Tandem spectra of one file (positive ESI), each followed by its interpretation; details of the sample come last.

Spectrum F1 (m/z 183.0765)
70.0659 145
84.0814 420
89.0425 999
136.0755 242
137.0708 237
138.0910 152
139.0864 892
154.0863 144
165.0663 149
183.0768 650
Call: The ion is C8H11N2O3+. (p = 0.97). Retention 37 s.
Peak assignments: 70.0659 C4H8N+ (C4H3NO3 lost); 84.0814 C5H10N+ (C3HNO3 lost); 137.0708 C7H9N2O+ (CH2O2 lost); 139.0864 C7H11N2O+ (CO2 lost); 165.0663 C8H9N2O2+ (H2O lost); 183.0768 C8H11N2O3+ precursor

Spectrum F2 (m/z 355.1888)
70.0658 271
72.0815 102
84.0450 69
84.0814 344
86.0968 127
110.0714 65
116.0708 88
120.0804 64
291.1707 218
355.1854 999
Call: Small ions: 116.0708 C5H10NO2+, 110.0714 C5H8N3+, 86.0968 C5H12N+, 84.0814 C5H10N+, 84.0450 C4H6NO+, 72.0815 C4H10N+, 70.0658 C4H8N+. Tentative formulas, best first: C16H28N4O3P+ 0.11. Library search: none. Retention 134 s.

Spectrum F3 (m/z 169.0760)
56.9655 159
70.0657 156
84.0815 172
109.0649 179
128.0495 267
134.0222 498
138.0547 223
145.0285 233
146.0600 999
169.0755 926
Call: Small ions: 128.0495 C9H6N+. Formula: undetermined. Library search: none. Retention 141 s.

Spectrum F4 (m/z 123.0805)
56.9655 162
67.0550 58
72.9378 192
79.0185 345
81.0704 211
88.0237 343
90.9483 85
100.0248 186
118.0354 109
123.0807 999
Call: C8H11O+; most likely C8H10O as [M+H]+. No structure assigned. Retention 225 s.

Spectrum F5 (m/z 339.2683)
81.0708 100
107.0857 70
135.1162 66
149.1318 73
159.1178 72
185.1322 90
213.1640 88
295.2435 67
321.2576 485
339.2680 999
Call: Tentative composition C24H35O+. (p = 0.76). Retention 363 s.
Peak assignments: 81.0708 C6H9+; 107.0857 C8H11+; 135.1162 C10H15+; 149.1318 C11H17+ (C13H18O lost); 159.1178 C12H15+ (C12H20O lost); 185.1322 C14H17+ (C10H18O lost); 213.1640 C16H21+ (C8H14O lost); 295.2435 C22H31+ (C2H4O lost); 321.2576 C24H33+ (H2O lost); 339.2680 C24H35O+ precursor
Chance of each structure for C24H34O [M+H]+: CC12CCC3C(CCC4CC(=C5C=CC=C5)CCC43C)C1CCC2O 0.19; none of these 0.81

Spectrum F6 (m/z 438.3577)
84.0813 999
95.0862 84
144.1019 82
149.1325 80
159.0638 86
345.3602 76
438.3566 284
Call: Tentative composition C26H48NO4+. (p = 0.72). Retention 389 s.
Peak assignments: 84.0813 C5H10N+; 95.0862 C7H11+; 144.1019 C7H14NO2+; 149.1325 C11H17+; 438.3566 C26H48NO4+ precursor

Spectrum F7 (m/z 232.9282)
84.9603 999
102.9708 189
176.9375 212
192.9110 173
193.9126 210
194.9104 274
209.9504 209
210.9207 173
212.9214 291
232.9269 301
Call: Reads as inorganic or metal-containing ion. (p = 0.80). Retention 720 s.

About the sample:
Organism or sample type: Rattus norvegicus
Mass spectrometer: Q Exactive
Latitude and longitude as deposited: 42.06 N, 87.67 W
Strain: Sprague Dawley
Time: time point 1
Extract: methanol-water methanol-water (1:1)
Method: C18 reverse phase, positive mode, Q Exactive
Material: feces
Treatment: prebiotic diet (GOS and polydextrose)
Dataset: ONR Primary - Stool and Plasma
Keywords: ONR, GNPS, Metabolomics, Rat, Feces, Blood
